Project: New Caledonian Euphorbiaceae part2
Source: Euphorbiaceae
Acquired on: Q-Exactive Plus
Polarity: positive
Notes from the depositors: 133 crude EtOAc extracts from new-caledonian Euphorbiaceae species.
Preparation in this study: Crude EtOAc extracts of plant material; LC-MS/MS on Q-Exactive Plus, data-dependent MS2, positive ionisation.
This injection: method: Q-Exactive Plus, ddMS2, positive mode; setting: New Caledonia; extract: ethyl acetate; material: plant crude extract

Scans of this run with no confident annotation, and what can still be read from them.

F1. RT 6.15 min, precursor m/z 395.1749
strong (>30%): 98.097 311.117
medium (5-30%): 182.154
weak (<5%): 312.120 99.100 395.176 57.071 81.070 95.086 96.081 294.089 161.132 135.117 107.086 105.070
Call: Fragments with one fitting formula: 98.097 C6H12N+.

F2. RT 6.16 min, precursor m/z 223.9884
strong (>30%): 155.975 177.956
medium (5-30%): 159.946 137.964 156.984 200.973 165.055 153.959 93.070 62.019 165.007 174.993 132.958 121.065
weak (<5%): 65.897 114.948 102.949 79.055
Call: Likely inorganic or metal-containing ion. Confidence 0.80.

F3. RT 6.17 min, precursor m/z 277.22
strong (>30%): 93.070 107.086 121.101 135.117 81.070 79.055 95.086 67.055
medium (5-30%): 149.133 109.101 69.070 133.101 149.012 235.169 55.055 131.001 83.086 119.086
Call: Fragments with one fitting formula: 69.070 C5H9+, 67.055 C5H7+, 55.055 C4H7+.

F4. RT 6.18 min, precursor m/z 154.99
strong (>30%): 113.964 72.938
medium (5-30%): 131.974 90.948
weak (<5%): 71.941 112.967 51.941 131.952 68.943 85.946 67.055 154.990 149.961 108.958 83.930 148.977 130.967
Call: Likely inorganic or metal-containing ion. Confidence 0.80.

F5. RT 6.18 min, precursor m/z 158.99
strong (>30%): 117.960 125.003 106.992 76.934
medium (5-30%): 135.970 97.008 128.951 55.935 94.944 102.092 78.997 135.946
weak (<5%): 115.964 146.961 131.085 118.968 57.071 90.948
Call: Likely inorganic or metal-containing ion. Confidence 0.80.

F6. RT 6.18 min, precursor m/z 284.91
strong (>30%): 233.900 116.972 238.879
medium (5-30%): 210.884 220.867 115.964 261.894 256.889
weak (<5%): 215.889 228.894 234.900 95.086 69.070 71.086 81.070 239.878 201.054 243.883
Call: Likely inorganic or metal-containing ion. Confidence 0.80.

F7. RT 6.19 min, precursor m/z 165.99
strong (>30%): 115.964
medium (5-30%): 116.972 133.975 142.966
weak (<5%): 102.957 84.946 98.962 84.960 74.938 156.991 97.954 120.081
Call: Likely inorganic or metal-containing ion. Confidence 0.80.

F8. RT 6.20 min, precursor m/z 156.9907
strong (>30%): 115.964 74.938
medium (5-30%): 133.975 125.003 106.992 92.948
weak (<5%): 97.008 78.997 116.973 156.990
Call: Likely inorganic or metal-containing ion. A better scan would help confirm this. Confidence 0.78.

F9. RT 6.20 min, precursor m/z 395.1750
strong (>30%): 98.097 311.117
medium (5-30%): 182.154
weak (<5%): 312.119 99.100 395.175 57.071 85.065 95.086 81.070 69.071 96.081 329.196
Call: Fragments with one fitting formula: 98.097 C6H12N+.

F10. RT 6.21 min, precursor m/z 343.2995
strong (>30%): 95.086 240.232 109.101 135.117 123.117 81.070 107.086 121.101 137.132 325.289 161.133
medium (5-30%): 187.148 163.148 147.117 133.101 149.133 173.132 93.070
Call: Fragments with one fitting formula: 173.132 C13H17+, 161.133 C12H17+, 149.133 C11H17+, 147.117 C11H15+, 137.132 C10H17+, 135.117 C10H15+, 133.101 C10H13+, 123.117 C9H15+, 109.101 C8H13+, 107.086 C8H11+, 95.086 C7H11+, 93.070 C7H9+, 81.070 C6H9+.

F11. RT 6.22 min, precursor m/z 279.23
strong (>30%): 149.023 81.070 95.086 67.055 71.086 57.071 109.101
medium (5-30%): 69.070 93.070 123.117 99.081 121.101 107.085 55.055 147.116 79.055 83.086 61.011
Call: Fragments with one fitting formula: 123.117 C9H15+, 107.085 C8H11+, 99.081 C6H11O+, 83.086 C6H11+, 79.055 C6H7+, 71.086 C5H11+, 69.070 C5H9+, 67.055 C5H7+, 57.071 C4H9+, 55.055 C4H7+.

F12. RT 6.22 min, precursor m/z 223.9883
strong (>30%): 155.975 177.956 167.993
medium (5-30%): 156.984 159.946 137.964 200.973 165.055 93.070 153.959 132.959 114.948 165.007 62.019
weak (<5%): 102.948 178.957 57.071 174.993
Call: Likely inorganic or metal-containing ion. Confidence 0.80.

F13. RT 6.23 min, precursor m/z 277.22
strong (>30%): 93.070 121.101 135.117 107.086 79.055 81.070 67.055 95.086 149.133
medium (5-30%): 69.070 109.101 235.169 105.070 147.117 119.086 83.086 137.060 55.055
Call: Fragments with one fitting formula: 69.070 C5H9+, 67.055 C5H7+, 55.055 C4H7+.

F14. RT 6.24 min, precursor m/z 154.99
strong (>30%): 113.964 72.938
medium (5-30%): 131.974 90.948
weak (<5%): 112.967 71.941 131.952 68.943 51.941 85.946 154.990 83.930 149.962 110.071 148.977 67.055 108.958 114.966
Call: Likely inorganic or metal-containing ion. Confidence 0.80.

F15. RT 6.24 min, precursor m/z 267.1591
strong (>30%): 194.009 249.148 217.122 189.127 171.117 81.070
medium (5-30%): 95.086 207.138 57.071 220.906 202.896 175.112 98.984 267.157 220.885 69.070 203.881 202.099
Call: Fragments with one fitting formula: 95.086 C7H11+, 81.070 C6H9+, 69.070 C5H9+, 57.071 C4H9+.

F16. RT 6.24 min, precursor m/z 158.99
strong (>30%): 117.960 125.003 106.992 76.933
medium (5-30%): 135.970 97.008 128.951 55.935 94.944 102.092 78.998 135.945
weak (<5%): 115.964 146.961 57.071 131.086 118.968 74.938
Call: Likely inorganic or metal-containing ion. Confidence 0.80.

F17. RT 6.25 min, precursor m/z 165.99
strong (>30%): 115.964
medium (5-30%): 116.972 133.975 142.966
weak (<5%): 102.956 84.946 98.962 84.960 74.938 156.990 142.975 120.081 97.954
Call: Likely inorganic or metal-containing ion. Confidence 0.80.

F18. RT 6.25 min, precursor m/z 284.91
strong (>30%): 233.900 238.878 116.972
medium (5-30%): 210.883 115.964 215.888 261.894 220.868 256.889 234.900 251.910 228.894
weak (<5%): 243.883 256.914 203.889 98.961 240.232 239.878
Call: Likely inorganic or metal-containing ion. Confidence 0.80.

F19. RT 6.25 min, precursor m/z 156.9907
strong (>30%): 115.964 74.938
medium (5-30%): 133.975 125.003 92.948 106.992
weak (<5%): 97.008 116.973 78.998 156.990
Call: Likely inorganic or metal-containing ion. A better scan would help confirm this. Confidence 0.78.

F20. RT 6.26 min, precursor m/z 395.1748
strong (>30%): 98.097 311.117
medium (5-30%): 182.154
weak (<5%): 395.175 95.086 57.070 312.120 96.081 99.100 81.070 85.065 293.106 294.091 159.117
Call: Fragments with one fitting formula: 98.097 C6H12N+.

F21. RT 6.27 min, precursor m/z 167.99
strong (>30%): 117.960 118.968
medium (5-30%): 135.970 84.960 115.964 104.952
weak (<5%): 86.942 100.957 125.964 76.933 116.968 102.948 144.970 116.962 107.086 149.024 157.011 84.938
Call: Likely inorganic or metal-containing ion. Confidence 0.80.

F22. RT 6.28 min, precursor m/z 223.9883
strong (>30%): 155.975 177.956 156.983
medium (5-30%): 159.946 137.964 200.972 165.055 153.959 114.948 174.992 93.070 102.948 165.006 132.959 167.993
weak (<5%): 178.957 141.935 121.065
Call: Likely inorganic or metal-containing ion. Confidence 0.80.

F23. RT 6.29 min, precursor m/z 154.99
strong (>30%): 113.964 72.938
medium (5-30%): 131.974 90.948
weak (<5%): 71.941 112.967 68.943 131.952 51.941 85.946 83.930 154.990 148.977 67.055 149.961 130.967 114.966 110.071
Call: Likely inorganic or metal-containing ion. Confidence 0.80.

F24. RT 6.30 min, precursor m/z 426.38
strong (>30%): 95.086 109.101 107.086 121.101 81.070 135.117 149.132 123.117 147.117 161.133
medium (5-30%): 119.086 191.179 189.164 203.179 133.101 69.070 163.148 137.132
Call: Ion formula probably C30H49O+. What was isolated is the M+1 isotope of that ion. Confidence 0.83.

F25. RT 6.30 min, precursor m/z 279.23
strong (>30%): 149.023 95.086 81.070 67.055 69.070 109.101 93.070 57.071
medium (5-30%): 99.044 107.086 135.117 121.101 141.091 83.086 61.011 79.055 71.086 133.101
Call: Fragments with one fitting formula: 135.117 C10H15+, 133.101 C10H13+, 109.101 C8H13+, 83.086 C6H11+, 79.055 C6H7+, 71.086 C5H11+, 69.070 C5H9+, 67.055 C5H7+, 57.071 C4H9+.
